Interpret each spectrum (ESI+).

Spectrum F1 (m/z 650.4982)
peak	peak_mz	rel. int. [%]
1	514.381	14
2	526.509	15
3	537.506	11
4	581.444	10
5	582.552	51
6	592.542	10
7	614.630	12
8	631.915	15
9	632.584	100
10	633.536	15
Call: Reads as inorganic or metal-containing ion. Confidence 0.65. Elutes at 9.6 min.

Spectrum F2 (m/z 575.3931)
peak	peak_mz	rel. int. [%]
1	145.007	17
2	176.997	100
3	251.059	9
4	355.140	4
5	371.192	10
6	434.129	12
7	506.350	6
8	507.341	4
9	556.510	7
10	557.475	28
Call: Best ion formula, uncertain: C34H55O7+. A better scan would help confirm this. Much of the strong signal is not assigned to this ion. Elutes at 9.8 min.

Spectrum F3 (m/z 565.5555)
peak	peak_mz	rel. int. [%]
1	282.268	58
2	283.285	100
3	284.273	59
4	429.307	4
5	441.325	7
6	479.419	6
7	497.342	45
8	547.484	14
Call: Best ion formula, uncertain: C36H71N2O2+. What was isolated is the M+2 isotope of that ion. Elutes at 9.8 min.

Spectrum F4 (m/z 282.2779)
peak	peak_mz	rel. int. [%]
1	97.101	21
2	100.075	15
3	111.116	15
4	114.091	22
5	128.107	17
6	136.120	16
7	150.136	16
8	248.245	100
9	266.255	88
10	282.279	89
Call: The ion is C18H36NO+. Much of the strong signal is not assigned to this ion. Elutes at 9.9 min.

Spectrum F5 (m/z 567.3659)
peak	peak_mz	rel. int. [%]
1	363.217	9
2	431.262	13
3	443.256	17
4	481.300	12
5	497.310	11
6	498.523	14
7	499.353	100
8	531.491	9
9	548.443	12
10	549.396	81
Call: Best ion formula, uncertain: C35H51O6+. A better scan would help confirm this. Much of the strong signal is not assigned to this ion. Elutes at 9.9 min.

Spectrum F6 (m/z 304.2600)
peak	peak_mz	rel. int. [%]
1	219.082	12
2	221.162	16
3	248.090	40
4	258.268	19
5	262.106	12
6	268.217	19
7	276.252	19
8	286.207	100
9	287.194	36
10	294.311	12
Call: Best ion formula, uncertain: C18H35NNaO+. This ion alone may not settle the call. Much of the strong signal is not assigned to this ion. Elutes at 10.0 min.

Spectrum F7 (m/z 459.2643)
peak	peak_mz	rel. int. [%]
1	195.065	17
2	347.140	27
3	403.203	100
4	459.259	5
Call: Best ion formula, uncertain: C27H40O4P+. Confidence 0.54. Elutes at 10.0 min.
Peak formulas, by exact mass: 403.203 C23H32O4P+ (loss of C4H8) | 347.140 C19H24O4P+ (loss of C8H16)

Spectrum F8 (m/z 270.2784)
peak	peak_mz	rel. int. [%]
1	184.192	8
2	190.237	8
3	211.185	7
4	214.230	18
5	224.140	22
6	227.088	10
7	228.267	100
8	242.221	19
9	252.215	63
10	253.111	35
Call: Best ion formula, uncertain: C17H36NO+. Much of the strong signal is not assigned to this ion. Elutes at 10.0 min.

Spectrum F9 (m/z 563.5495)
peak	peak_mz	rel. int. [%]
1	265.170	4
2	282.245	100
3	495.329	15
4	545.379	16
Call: Best ion formula, uncertain: C36H71N2O2+. A better scan would help confirm this. Elutes at 10.1 min.

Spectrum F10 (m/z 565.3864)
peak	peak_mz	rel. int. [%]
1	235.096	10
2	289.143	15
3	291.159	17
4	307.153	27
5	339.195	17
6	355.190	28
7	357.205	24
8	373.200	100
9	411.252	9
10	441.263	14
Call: Best ion formula, uncertain: C36H53O5+. Likely class: Prenol lipids. Confidence 0.88. Elutes at 10.2 min.
Peak formulas, by exact mass: 441.263 C27H37O5+ (loss of C9H16) | 411.252 C26H35O4+ (loss of C10H18O) | 373.200 C22H29O5+ (loss of C14H24) | 357.205 C22H29O4+ | 355.190 C22H27O4+ | 339.195 C22H27O3+ | 307.153 C17H23O5+ | 291.159 C17H23O4+ | 289.143 C17H21O4+ | 235.096 C13H15O4+

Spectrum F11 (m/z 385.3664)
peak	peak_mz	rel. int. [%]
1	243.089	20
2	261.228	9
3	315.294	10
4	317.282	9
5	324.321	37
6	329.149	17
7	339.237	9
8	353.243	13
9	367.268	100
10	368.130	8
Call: Best ion formula, uncertain: C24H49O3+. This ion alone may not settle the call. Much of the strong signal is not assigned to this ion. Elutes at 10.2 min.

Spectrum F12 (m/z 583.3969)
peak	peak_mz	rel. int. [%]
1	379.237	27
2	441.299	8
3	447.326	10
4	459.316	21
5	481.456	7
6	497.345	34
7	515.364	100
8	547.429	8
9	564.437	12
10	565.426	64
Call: The ion is C36H55O6+. A better scan would help confirm this. Much of the strong signal is not assigned to this ion. Elutes at 10.2 min.

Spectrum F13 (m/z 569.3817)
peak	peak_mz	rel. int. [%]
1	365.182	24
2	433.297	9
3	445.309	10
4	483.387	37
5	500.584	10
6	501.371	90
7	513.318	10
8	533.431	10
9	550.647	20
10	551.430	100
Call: The ion is C35H53O6+. A better scan would help confirm this. Elutes at 10.2 min.

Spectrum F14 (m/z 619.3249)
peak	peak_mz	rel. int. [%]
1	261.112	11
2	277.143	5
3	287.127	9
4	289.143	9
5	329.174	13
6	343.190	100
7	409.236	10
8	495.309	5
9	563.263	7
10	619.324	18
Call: Ranked ion formulas (unconfirmed): C37H47O8+ (97% of fragment height). Top candidate: [M+H]+ of C37H46O8. If C37H47O8+: fragment formulas: 563.263 C33H39O8+, 495.309 C31H43O5+, 409.236 C26H33O4+, 343.190 C21H27O4+, 329.174 C20H25O4+, 289.143 C17H21O4+, 287.127 C17H19O4+, 277.143 C16H21O4+, 261.112 C15H17O4+. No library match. Elutes at 10.3 min.

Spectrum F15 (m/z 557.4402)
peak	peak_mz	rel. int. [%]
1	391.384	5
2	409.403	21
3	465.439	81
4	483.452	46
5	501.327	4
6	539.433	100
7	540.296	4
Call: Ranked ion formulas (unconfirmed): C33H57N4O3+ (79% of fragment height). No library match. Elutes at 10.4 min.

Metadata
Source given for the study: soil microbial community
MS platform: LTQ Orbitrap Velos Pro
Study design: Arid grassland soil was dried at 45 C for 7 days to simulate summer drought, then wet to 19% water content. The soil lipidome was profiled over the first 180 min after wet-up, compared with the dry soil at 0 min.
Sample metadata: treatment: rewetting with water to 19% gravimetric water; material: arid grassland soil; time: 20 min after wet-up; method: LC-MS/MS positive mode, reversed-phase lipidomics
Study: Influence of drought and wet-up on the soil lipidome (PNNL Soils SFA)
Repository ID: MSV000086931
